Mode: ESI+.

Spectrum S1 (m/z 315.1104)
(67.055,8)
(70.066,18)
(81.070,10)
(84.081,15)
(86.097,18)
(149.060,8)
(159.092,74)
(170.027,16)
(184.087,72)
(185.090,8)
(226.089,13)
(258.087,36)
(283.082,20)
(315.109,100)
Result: Fragments with one fitting formula: 159.092 C10H11N2+, 86.097 C5H12N+, 84.081 C5H10N+, 81.070 C6H9+, 70.066 C4H8N+, 67.055 C5H7+. Formula: undetermined. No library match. RT 144 s.

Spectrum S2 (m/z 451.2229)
(56.050,3)
(70.066,34) C4H8N+
(72.081,11) C4H10N+
(84.045,7) C4H6NO+
(84.081,18) C5H10N+
(86.097,43) C5H12N+
(110.072,7) C5H8N3+
(120.081,100) C8H10N+
(121.084,8)
(129.102,10) C6H13N2O+
(143.118,14) C7H15N2O+
(171.113,5) C8H15N2O2+
(281.113,22)
(282.115,3)
Result: Ion formula probably C18H35N4O7S+. This ion alone may not settle the call. RT 141 s.

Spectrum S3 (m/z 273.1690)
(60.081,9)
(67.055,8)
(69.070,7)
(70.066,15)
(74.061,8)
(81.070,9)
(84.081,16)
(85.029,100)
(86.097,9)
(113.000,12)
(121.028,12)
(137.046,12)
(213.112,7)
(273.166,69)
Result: Fragments with one fitting formula: 86.097 C5H12N+, 85.029 C4H5O2+, 84.081 C5H10N+, 81.070 C6H9+, 74.061 C3H8NO+, 70.066 C4H8N+, 69.070 C5H9+, 67.055 C5H7+, 60.081 C3H10N+. Formula: undetermined. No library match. RT 143 s.

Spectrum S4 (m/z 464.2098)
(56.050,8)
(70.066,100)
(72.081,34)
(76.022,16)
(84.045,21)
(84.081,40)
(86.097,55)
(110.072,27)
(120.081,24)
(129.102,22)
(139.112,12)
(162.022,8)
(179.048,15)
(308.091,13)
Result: Fragments with one fitting formula: 120.081 C8H10N+, 110.072 C5H8N3+, 86.097 C5H12N+, 84.081 C5H10N+, 84.045 C4H6NO+, 72.081 C4H10N+, 70.066 C4H8N+, 56.050 C3H6N+. Formula: undetermined. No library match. RT 140 s.

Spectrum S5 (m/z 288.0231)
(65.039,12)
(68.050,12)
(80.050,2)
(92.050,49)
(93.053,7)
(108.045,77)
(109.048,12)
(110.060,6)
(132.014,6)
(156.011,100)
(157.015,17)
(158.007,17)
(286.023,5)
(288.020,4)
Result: Fragments with one fitting formula: 68.050 C4H6N+, 65.039 C5H5+. Formula: undetermined. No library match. RT 143 s.

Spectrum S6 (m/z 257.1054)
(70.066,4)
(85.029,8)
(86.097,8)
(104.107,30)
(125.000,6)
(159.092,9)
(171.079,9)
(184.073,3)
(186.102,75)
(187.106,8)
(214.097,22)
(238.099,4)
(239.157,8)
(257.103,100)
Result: Fragments with one fitting formula: 104.107 C5H14NO+, 86.097 C5H12N+, 85.029 C4H5O2+, 70.066 C4H8N+. Formula: undetermined. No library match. RT 140 s.

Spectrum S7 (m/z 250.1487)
(55.055,23) C4H7+
(59.050,57) C3H7O+
(67.055,31) C5H7+
(69.070,92) C5H9+
(81.070,16) C6H9+
(95.086,26) C7H11+
(109.101,16) C8H13+
(111.117,19) C8H15+
(122.027,21) C3H8NO2S+
(137.046,100)
(159.084,24) C8H15OS+ (C3H9NO2 lost)
(160.087,16)
(161.099,63) C8H17OS+ (C3H7NO2 lost)
(233.120,28) C11H21O3S+ (NH3 lost)
Result: Ion formula probably C11H24NO3S+. This ion alone may not settle the call. RT 143 s.

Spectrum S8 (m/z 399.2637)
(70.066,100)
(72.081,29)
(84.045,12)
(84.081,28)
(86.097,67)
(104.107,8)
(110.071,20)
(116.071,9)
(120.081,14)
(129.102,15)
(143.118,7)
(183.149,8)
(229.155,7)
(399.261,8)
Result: Fragments with one fitting formula: 120.081 C8H10N+, 116.071 C5H10NO2+, 110.071 C5H8N3+, 104.107 C5H14NO+, 86.097 C5H12N+, 84.081 C5H10N+, 84.045 C4H6NO+, 72.081 C4H10N+, 70.066 C4H8N+. Candidate ion formulas, none certain: C24H35N2O3+ (score 0.34, explains 88%). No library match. RT 141 s.

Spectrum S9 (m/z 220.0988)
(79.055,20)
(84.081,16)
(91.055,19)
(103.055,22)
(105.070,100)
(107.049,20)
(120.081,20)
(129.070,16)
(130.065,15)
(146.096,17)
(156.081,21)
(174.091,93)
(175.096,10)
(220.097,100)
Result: Fragments with one fitting formula: 156.081 C11H10N+, 129.070 C10H9+, 120.081 C8H10N+, 107.049 C7H7O+, 105.070 C8H9+, 103.055 C8H7+, 91.055 C7H7+, 84.081 C5H10N+, 79.055 C6H7+. Formula: undetermined. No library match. RT 142 s.

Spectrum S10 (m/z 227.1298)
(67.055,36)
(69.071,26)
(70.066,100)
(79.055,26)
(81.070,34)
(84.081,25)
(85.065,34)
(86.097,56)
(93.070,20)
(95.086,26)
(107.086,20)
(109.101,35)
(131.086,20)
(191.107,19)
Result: Fragments with one fitting formula: 109.101 C8H13+, 107.086 C8H11+, 95.086 C7H11+, 93.070 C7H9+, 86.097 C5H12N+, 85.065 C5H9O+, 84.081 C5H10N+, 81.070 C6H9+, 79.055 C6H7+, 70.066 C4H8N+, 69.071 C5H9+, 67.055 C5H7+. Candidate ion formulas, none certain: C13H15N4+ (score 0.10, explains 82%). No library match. RT 139 s.

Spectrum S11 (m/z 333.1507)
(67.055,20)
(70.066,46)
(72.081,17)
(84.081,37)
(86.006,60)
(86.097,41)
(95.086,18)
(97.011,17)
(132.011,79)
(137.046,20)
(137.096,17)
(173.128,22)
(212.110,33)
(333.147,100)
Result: Fragments with one fitting formula: 95.086 C7H11+, 86.097 C5H12N+, 84.081 C5H10N+, 72.081 C4H10N+, 70.066 C4H8N+, 67.055 C5H7+. Formula: undetermined. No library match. RT 142 s.

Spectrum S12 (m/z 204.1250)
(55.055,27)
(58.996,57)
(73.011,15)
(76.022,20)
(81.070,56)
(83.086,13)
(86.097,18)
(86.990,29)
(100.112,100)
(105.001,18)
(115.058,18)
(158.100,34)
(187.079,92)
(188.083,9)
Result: Ion formula probably C9H18NO4+. RT 141 s.

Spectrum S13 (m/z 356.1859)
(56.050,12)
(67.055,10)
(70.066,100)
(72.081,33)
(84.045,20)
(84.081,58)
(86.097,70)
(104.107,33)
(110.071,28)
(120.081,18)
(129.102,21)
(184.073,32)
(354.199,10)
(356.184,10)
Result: Fragments with one fitting formula: 120.081 C8H10N+, 110.071 C5H8N3+, 104.107 C5H14NO+, 86.097 C5H12N+, 84.081 C5H10N+, 84.045 C4H6NO+, 72.081 C4H10N+, 70.066 C4H8N+, 67.055 C5H7+, 56.050 C3H6N+. Formula: undetermined. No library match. RT 140 s.

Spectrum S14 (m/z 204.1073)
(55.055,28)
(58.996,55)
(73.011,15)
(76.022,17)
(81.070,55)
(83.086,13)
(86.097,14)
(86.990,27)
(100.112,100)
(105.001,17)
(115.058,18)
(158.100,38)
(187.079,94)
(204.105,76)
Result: Fragments with one fitting formula: 100.112 C6H14N+, 86.097 C5H12N+, 83.086 C6H11+, 81.070 C6H9+, 55.055 C4H7+. Formula: undetermined. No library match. RT 141 s.

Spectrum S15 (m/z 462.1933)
(70.066,95) C4H8N+
(72.081,32) C4H10N+
(74.006,24) C2H4NS+
(76.022,42) C2H6NS+
(84.045,67) C4H6NO+
(84.081,79) C5H10N+
(86.097,57) C5H12N+
(129.102,37) C6H13N2O+
(130.050,39) C5H8NO3+
(162.022,42) C5H8NO3S+
(177.033,100) C5H9N2O3S+
(179.048,38) C5H11N2O3S+
(333.147,39) C14H25N2O5S+
(462.188,26) C19H32N3O8S+ (precursor)
Result: Ion formula probably C19H32N3O8S+. A better scan would help confirm this. RT 145 s.

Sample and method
Sample origin: Mus musculus
Acquired on: Q Exactive Plus
Sample metadata: treatment: none (uninfected); intestine segment position: A; time: 10 days of treatment; material: large intestine tissue; health: uninfected
Project: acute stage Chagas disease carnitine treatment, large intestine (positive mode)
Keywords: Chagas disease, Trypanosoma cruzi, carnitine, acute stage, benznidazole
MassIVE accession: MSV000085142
